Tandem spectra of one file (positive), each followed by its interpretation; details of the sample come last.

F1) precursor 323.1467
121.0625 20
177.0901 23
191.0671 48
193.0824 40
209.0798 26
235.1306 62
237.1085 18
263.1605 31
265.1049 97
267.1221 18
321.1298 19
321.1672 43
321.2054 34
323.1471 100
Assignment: Ion C15H24NaO6+, likely [M+Na]+ of C15H24O6; structure open. This scan alone may not settle the call. Eluted at 12.9 min.
Fragment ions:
  121.0625: C6H10NaO+
  177.0901: C11H13O2+ (C4H11NaO4 lost)
  191.0671: C9H12NaO3+ (C6H12O3 lost)
  193.0824: C9H14NaO3+ (C6H10O3 lost)
  209.0798: C11H13O4+ (C4H11NaO2 lost)
  235.1306: C12H20NaO3+ (C3H4O3 lost)
  237.1085: C11H18NaO4+ (C4H6O2 lost)
  265.1049: C12H18NaO5+ (C3H6O lost)
  267.1221: C14H19O5+ (CH5NaO lost)
  323.1471: C15H24NaO6+ (precursor)

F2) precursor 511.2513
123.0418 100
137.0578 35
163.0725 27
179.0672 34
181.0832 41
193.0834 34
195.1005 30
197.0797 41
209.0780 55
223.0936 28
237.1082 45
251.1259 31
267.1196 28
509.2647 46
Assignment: Ion formula probably C22H35N6O8+. The call may need more than this one scan. Eluted at 13.0 min.
Fragment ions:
  137.0578: C6H7N3O+•
  163.0725: C6H7N6+
  179.0672: C6H7N6O+
  181.0832: C6H9N6O+
  193.0834: C7H9N6O+
  195.1005: C11H15O3+
  197.0797: C10H13O4+
  209.0780: C7H9N6O2+
  223.0936: C8H11N6O2+
  251.1259: C12H17N3O3+•
  267.1196: C10H15N6O3+
Chance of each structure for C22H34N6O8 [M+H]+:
  CC(NC(=O)C1CCCN1C(=O)CNC(=O)C1CC(O)CN1C(=O)C1CCCN1C(=O)CN)C(=O)O (0.52)
  something else (0.48)

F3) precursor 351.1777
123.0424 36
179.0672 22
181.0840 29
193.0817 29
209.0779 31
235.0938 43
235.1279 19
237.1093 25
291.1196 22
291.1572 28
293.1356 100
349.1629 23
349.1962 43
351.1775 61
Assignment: Ion C17H28NaO6+, likely [M+Na]+ of C17H28O6; structure open. Eluted at 13.0 min.
Fragment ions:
  179.0672: C8H12NaO3+ (C9H16O3 lost)
  181.0840: C8H14NaO3+ (C9H14O3 lost)
  209.0779: C9H14NaO4+ (C8H14O2 lost)
  235.0938: C11H16NaO4+ (C6H12O2 lost)
  237.1093: C11H18NaO4+ (C6H10O2 lost)
  291.1196: C14H20NaO5+ (C3H8O lost)
  291.1572: C15H24NaO4+ (C2H4O2 lost)
  293.1356: C14H22NaO5+ (C3H6O lost)
  351.1775: C17H28NaO6+ (precursor)

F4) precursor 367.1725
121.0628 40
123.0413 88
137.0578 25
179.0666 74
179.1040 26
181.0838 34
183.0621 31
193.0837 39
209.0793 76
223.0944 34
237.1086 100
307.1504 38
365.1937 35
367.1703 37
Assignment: Ion formula probably C17H28NaO7+. Another ion of the same compound would help confirm this. Eluted at 13.1 min.
Fragment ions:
  121.0628: C6H10NaO+
  137.0578: C6H10NaO2+
  179.0666: C8H12NaO3+ (C9H16O4 lost)
  179.1040: C9H16NaO2+ (C8H12O5 lost)
  181.0838: C8H14NaO3+ (C9H14O4 lost)
  183.0621: C7H12NaO4+ (C10H16O3 lost)
  193.0837: C9H14NaO3+ (C8H14O4 lost)
  223.0944: C10H16NaO4+ (C7H12O3 lost)
  237.1086: C11H18NaO4+ (C6H10O3 lost)
  307.1504: C15H24NaO5+ (C2H4O2 lost)
  367.1703: C17H28NaO7+ (precursor)

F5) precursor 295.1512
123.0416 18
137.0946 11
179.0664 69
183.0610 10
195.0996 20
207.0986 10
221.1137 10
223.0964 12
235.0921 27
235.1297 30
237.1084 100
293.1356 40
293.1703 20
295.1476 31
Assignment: Ion formula probably C14H24NaO5+. Eluted at 13.1 min.

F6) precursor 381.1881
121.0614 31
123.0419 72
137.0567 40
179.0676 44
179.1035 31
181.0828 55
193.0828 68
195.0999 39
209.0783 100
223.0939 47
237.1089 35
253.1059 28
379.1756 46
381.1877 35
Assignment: Ion C18H30NaO7+, likely [M+Na]+ of C18H30O7; structure open. This scan alone may not settle the call. Eluted at 13.1 min.
Fragment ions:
  121.0614: C6H10NaO+
  137.0567: C6H10NaO2+
  179.0676: C8H12NaO3+
  179.1035: C9H16NaO2+
  181.0828: C8H14NaO3+
  193.0828: C9H14NaO3+ (C9H16O4 lost)
  209.0783: C9H14NaO4+ (C9H16O3 lost)
  223.0939: C10H16NaO4+ (C8H14O3 lost)
  237.1089: C11H18NaO4+ (C7H12O3 lost)
  253.1059: C13H17O5+ (C5H13NaO2 lost)
  381.1877: C18H30NaO7+ (precursor)

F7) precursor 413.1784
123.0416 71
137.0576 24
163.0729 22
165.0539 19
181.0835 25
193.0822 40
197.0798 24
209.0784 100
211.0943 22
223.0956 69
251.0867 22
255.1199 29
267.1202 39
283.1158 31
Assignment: Ion C18H30NaO9+, likely [M+Na]+ of C18H30O9; structure open. This scan alone may not settle the call. Eluted at 13.1 min.
Fragment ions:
  137.0576: C6H10NaO2+
  163.0729: C8H12NaO2+
  165.0539: C9H9O3+
  181.0835: C8H14NaO3+
  193.0822: C9H14NaO3+
  197.0798: C10H13O4+
  209.0784: C9H14NaO4+
  211.0943: C9H16NaO4+
  223.0956: C12H15O4+ (C6H15NaO5 lost)
  255.1199: C11H20NaO5+ (C7H10O4 lost)
  267.1202: C12H20NaO5+ (C6H10O4 lost)

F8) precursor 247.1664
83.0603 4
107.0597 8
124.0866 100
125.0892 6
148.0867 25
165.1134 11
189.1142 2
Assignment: Ion formula probably C12H19N6+. Eluted at 13.2 min.
Fragment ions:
  107.0597: C6H7N2+ (C6H12N4 lost)
  124.0866: C6H10N3+ (C6H9N3 lost)
  148.0867: C8H10N3+ (C4H9N3 lost)
  165.1134: C8H13N4+ (C4H6N2 lost)

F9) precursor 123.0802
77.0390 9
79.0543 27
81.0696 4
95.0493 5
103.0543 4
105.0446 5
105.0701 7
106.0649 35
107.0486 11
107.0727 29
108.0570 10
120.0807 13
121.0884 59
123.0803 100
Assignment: Losses from the precursor: H2O to 105.0701, C2H6O to 77.0390. Fragments with one fitting formula: 105.0701 C8H9+, 95.0493 C6H7O+, 81.0696 C6H9+, 79.0543 C6H7+, 77.0390 C6H5+. Eluted at 13.2 min.

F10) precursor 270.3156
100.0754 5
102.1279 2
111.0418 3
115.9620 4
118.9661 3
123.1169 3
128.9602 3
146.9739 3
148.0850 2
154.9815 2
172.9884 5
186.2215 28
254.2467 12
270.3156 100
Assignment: The ion is C18H40N+. Eluted at 13.2 min.

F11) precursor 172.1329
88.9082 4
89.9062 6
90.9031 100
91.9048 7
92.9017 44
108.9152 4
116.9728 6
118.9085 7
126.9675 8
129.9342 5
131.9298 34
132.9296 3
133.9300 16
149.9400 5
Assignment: Ion formula probably C9H18NO2+. Much of the strong signal is not assigned to this ion. Eluted at 13.2 min.

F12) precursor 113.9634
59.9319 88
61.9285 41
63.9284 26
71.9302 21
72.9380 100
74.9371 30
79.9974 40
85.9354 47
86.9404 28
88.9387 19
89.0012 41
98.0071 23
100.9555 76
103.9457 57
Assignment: Likely inorganic or metal-containing ion. Eluted at 13.3 min.

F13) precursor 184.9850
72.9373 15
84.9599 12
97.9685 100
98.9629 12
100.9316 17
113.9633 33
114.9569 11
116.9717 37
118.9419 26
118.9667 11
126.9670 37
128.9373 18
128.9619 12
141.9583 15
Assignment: Likely inorganic or metal-containing ion. Eluted at 13.3 min.

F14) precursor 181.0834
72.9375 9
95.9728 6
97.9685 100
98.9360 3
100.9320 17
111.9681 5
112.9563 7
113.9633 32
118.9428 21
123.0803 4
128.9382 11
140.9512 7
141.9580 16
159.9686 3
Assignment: Likely inorganic or metal-containing ion. Eluted at 13.3 min.

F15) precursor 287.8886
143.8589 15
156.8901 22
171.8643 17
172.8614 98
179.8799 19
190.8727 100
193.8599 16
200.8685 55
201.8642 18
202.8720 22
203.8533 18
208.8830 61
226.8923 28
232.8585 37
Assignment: Likely inorganic or metal-containing ion. Eluted at 13.3 min.

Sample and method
Source given for the study: food metagenome
Acquired on: maXis
Preparation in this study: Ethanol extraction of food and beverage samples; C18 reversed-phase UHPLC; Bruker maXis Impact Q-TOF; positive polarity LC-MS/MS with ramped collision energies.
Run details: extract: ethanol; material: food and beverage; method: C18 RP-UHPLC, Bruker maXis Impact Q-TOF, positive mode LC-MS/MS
Project: Global Foodomics dataset 3500
Repository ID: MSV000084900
